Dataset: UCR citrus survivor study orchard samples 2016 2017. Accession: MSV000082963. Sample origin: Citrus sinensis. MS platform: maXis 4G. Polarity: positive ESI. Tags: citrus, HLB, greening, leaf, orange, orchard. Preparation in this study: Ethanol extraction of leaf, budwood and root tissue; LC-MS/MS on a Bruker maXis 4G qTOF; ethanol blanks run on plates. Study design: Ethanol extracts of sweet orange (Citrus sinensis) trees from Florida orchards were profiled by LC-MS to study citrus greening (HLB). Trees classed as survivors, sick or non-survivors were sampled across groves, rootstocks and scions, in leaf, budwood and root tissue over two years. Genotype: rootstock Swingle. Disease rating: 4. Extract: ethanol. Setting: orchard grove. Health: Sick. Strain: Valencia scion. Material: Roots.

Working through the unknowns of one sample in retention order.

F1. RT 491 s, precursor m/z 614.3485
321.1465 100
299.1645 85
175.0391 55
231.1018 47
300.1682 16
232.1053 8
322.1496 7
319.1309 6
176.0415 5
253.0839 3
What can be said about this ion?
Likely formula C19H22O3 ([2M+NH4]+, ion C38H48NO6+). Another ion of the same compound would help confirm this.
Peak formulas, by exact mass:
  m/z 175.0391 C10H7O3+
  m/z 231.1018 C14H15O3+
  m/z 299.1645 C19H23O3+

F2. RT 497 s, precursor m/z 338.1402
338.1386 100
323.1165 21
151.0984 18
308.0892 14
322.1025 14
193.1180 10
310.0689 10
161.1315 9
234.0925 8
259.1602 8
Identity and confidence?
Ion formula probably C20H20NO4+. This scan alone may not settle the call.

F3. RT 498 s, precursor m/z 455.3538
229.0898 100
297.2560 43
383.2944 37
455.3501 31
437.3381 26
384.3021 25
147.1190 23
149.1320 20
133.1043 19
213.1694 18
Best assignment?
Ion formula probably C30H47O3+. This scan alone may not settle the call.
